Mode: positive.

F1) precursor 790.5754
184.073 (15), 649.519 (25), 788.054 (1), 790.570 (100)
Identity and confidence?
Likely the lipid PC O-38:7 (C46H80NO7P, [M+H]+). RT = 387 s.
Peak assignments: 184.073: C5H15NO4P+; 790.570: C46H81NO7P+ (precursor)

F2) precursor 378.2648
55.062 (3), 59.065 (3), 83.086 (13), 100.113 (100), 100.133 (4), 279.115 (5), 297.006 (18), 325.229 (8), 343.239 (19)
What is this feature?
C22H36NO4+; most likely C22H35NO4 as [M+H]+. No structure assigned. A better scan would help confirm this. RT = 459 s.
Peak assignments: 83.086: C6H11+; 100.113: C6H14N+
Candidates for C22H35NO4 [M+H]+, with the chance of each: CCCCCCCCOC(=O)c1ccccc1C(=O)OCCN(CC)CC 0.11; none of these 0.89

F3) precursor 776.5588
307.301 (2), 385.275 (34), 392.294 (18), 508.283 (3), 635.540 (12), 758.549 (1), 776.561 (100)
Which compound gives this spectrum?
Tentatively the lipid PE O-40:7 (C45H78NO7P, [M+H]+). RT = 435 s.
Peak assignments: 307.301: C21H39O+; 385.275: C25H37O3+; 508.283: C27H43NO6P+; 635.540: C43H71O3+; 776.561: C45H79NO7P+ (precursor)

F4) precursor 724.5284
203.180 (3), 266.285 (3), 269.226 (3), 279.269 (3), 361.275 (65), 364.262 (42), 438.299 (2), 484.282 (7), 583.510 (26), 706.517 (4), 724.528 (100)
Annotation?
Tentatively the lipid PE O-36:5 (C41H74NO7P, [M+H]+). RT = 404 s.
Peak assignments: 203.180: C15H23+; 266.285: C18H36N+; 269.226: C20H29+; 279.269: C19H35O+; 361.275: C23H37O3+; 484.282: C25H43NO6P+; 583.510: C39H67O3+; 706.517: C41H73NO6P+ loss of H2O; 724.528: C41H75NO7P+ (precursor)

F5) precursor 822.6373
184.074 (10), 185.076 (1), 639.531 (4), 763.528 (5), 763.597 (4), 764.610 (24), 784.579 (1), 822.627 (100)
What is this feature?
Likely the lipid PC O-40:5 (C48H88NO7P, [M+H]+). RT = 429 s.
Peak assignments: 184.074: C5H15NO4P+; 639.531: C35H76O7P+; 763.597: C46H84O6P+ loss of C2H5NO; 764.610: C46H85O6P+•

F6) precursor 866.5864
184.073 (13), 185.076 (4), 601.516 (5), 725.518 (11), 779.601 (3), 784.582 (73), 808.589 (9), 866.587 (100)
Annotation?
Likely the lipid PS 40:2 (C46H86NO10P, [M+Na]+). This ion alone may not settle the call. RT = 433 s.
Peak assignments: 601.516: C37H70NaO4+; 866.587: C46H86NNaO10P+ (precursor)

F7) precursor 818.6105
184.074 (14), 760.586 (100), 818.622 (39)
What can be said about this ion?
Ion formula probably C48H85NO7P+. A better scan would help confirm this. Much of the strong signal is not assigned to this ion. RT = 400 s

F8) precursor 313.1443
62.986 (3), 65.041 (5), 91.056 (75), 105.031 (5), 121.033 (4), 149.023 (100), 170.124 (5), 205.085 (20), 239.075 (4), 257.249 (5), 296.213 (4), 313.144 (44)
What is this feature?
Likely Benzyl butyl phthalate, CCCCOC(=O)c1ccccc1C(=O)OCc1ccccc1 or a close isomer (C19H20O4, [M+H]+). A better scan would help confirm this. RT = 458 s.
Peak assignments: 149.023: C8H5O3+; 313.144: C19H21O4+ (precursor)
Candidates for C19H20O4 [M+H]+, with the chance of each: Benzyl butyl phthalate, CCCCOC(=O)c1ccccc1C(=O)OCc1ccccc1 0.78; none of these 0.22

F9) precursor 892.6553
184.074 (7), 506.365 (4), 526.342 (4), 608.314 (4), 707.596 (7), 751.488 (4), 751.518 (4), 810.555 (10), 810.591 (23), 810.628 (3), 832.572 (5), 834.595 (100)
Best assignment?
Ion formula probably C48H94NO11S+. A better scan would help confirm this. RT = 410 s

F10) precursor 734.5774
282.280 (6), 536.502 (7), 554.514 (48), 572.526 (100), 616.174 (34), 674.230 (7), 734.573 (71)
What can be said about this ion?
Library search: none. No confident formula. Neutral losses: C6H10O5 to 572.526, C6H12O6 to 554.514. RT = 347 s

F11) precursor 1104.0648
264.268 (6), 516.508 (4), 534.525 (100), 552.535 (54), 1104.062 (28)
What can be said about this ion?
Ion formula probably C70H139N2O6+. Much of the strong signal is not assigned to this ion. RT = 435 s

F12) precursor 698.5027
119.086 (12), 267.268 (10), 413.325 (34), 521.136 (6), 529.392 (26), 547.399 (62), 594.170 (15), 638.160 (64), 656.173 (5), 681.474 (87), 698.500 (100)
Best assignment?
Ion formula probably C42H68NO7+. RT = 356 s.
Peak assignments: 119.086: C9H11+; 267.268: C18H35O+; 413.325: C24H45O5+; 529.392: C33H53O5+; 547.399: C33H55O6+; 681.474: C42H65O7+ loss of NH3; 698.500: C42H68NO7+ (precursor)
Candidates for C42H64O7 [M+NH4]+, with the chance of each: CCCCCCCCCCCCCCCCCC(=O)OCC(O)C1OC(c2ccc(C)c(C)c2)OC2COC(c3ccc(C)c(C)c3)OC21 0.22; none of these 0.78

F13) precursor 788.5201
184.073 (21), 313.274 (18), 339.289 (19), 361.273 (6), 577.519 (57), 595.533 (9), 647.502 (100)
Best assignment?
Ion formula probably C45H75NO8P+. Class: Glycerophospholipids. A better scan would help confirm this. RT = 362 s.
Peak assignments: 184.073: C5H15NO4P+; 313.274: C19H37O3+; 339.289: C21H39O3+; 361.273: C23H37O3+; 577.519: C37H69O4+

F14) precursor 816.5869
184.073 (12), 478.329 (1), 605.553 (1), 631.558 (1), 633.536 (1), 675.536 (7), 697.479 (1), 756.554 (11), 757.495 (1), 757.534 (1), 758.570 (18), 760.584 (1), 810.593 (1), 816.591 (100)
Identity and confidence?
Ion formula probably C46H84NNaO7P+. A better scan would help confirm this. RT = 395 s

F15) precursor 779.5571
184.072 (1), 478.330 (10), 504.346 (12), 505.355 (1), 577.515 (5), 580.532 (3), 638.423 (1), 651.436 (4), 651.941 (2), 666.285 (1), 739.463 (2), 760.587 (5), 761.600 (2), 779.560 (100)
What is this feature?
Ion formula probably C43H81NaO8P+. This ion alone may not settle the call. RT = 402 s

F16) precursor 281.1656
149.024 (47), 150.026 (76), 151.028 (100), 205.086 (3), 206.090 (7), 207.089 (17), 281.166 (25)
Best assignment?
Ion formula probably C16H23O4+. The selected precursor is its M+2 isotope peak. RT = 454 s

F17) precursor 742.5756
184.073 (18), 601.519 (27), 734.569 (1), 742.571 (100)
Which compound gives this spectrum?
Likely the lipid PC O-34:3 (C42H80NO7P, [M+H]+). RT = 396 s.
Peak assignments: 184.073: C5H15NO4P+; 601.519: C39H69O4+; 742.571: C42H81NO7P+ (precursor)

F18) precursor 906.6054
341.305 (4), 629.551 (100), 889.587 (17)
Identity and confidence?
Tentatively the lipid PI 38:3 (C47H85O13P, [M+NH4]+). RT = 390 s.
Peak assignments: 341.305: C21H41O3+; 629.551: C41H73O4+

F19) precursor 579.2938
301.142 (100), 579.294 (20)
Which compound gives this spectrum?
Ion formula probably C32H44NaO8+. A better scan would help confirm this. RT = 452 s.
Peak assignments: 301.142: C16H22NaO4+; 579.294: C32H44NaO8+ (precursor)

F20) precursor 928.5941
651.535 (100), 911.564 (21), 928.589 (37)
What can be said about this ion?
Tentatively the lipid PI 40:6 (C49H83O13P, [M+NH4]+). RT = 360 s.
Peak assignments: 911.564: C49H84O13P+ loss of NH3; 928.589: C49H87NO13P+ (precursor)

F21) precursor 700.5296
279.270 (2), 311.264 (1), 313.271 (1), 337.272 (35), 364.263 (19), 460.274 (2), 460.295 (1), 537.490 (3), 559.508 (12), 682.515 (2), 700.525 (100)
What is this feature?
Tentatively the lipid PE O-34:3 (C39H74NO7P, [M+H]+). RT = 408 s.
Peak assignments: 279.270: C19H35O+; 337.272: C21H37O3+; 537.490: C34H65O4+; 559.508: C37H67O3+; 682.515: C39H73NO6P+ loss of H2O; 700.525: C39H75NO7P+ (precursor)

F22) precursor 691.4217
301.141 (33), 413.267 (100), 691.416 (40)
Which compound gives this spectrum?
Ion formula probably C40H60NaO8+. A better scan would help confirm this. RT = 455 s.
Peak assignments: 301.141: C16H22NaO4+; 691.416: C40H60NaO8+ (precursor)

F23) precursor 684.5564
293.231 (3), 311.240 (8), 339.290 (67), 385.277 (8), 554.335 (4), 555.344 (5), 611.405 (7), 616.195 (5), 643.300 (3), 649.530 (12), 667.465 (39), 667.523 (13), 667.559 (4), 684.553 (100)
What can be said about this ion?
Ion formula probably C43H74NO5+. A better scan would help confirm this. RT = 457 s

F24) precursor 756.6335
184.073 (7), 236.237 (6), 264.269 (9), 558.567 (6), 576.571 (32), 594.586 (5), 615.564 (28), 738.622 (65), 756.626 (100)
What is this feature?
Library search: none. No confident formula. Neutral losses: H2O to 738.622, C6H12O6 to 576.571. RT = 449 s

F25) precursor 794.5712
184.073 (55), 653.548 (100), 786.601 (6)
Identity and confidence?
Composition C45H81NO8P+; not identified further. RT = 419 s

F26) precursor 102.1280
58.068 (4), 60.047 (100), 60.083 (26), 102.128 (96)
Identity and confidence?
Ion formula probably C6H16N+. RT = 443 s

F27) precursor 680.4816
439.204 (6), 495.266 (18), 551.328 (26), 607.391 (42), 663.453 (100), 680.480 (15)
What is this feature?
[M+NH4]+ of C42H63O4P; best candidate, uncertain: Tris(2,4-di-tert-butylphenyl)phosphate, CC(C)(C)c1ccc(OP(=O)(Oc2ccc(C(C)(C)C)cc2C(C)(C)C)Oc2ccc(C(C)(C)C)cc2C(C)(C)C)c(C(C)(C)C)c1. Class: Organic phosphoric acids and derivatives. RT = 457 s.
Peak assignments: 439.204: C26H32O4P+; 495.266: C30H40O4P+; 551.328: C34H48O4P+; 607.391: C38H56O4P+ loss of C4H11N; 663.453: C42H64O4P+ loss of NH3; 680.480: C42H67NO4P+ (precursor)
Candidates for C42H63O4P [M+NH4]+, with the chance of each: Tris(2,4-di-tert-butylphenyl)phosphate, CC(C)(C)c1ccc(OP(=O)(Oc2ccc(C(C)(C)C)cc2C(C)(C)C)Oc2ccc(C(C)(C)C)cc2C(C)(C)C)c(C(C)(C)C)c1 0.61; tris(3,5-ditert-butylphenyl) phosphate, CC(C)(C)c1cc(OP(=O)(Oc2cc(C(C)(C)C)cc(C(C)(C)C)c2)Oc2cc(C(C)(C)C)cc(C(C)(C)C)c2)cc(C(C)(C)C)c1 0.04; none of these 0.35

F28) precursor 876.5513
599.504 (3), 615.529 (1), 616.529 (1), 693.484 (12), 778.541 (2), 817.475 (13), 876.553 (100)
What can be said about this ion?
C50H80NNaO8P+; most likely C50H80NO8P as [M+Na]+. No structure assigned. A better scan would help confirm this. RT = 345 s.
Peak assignments: 817.475: C47H71NaO8P+ loss of C3H9N; 876.553: C50H80NNaO8P+ (precursor)

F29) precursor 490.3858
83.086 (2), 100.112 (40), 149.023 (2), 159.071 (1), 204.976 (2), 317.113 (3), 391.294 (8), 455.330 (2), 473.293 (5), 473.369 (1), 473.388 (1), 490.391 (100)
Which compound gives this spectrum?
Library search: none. No confident formula. Small ions: 100.112 C6H14N+, 83.086 C6H11+. RT = 454 s

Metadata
Sample origin: Mus musculus
Sample: treatment: control diet; material: plasma; time: 16 weeks of age; strain: C57BL/6
Title: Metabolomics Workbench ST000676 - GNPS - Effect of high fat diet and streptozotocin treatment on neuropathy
